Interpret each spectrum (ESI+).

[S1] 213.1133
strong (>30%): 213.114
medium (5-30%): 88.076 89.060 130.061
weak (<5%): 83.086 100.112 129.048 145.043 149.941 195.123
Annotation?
Ion formula probably C12H13N4+. This ion alone may not settle the call. It comes off at 328 s.

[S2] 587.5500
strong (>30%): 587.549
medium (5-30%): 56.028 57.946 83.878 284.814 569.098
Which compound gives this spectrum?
Ion formula probably C36H72N2NaO2+. This ion alone may not settle the call. It comes off at 329 s.

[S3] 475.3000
strong (>30%): 89.060 251.047 [C12H12O4P+] 307.108 [C16H20O4P+] 363.172 [C20H28O4P+]
medium (5-30%): 57.070 [C4H9+] 133.086 148.076 252.050 364.175 419.235 [C24H36O4P+ loss of C4H8]
Annotation?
Ion C28H44O4P+, likely [M+H]+ of C28H43O4P; structure open. It comes off at 331 s.
Ranked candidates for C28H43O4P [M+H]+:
- bis(2,4-ditert-butylphenyl) hydrogen phosphate, CC(C)(C)c1ccc(OP(=O)(O)Oc2ccc(C(C)(C)C)cc2C(C)(C)C)c(C(C)(C)C)c1 0.30
- bis(2,6-ditert-butylphenyl) hydrogen phosphate, CC(C)(C)c1cccc(C(C)(C)C)c1OP(=O)(O)Oc1c(C(C)(C)C)cccc1C(C)(C)C 0.07
- CC(C)(C)CC(C)(C)c1ccc(OP(=O)(O)Oc2ccc(C(C)(C)CC(C)(C)C)cc2)cc1 0.04
- bis(3,5-ditert-butylphenyl) hydrogen phosphate, CC(C)(C)c1cc(OP(=O)(O)Oc2cc(C(C)(C)C)cc(C(C)(C)C)c2)cc(C(C)(C)C)c1 0.03
- not listed 0.56

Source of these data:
Acquired on: Q Exactive
Sample: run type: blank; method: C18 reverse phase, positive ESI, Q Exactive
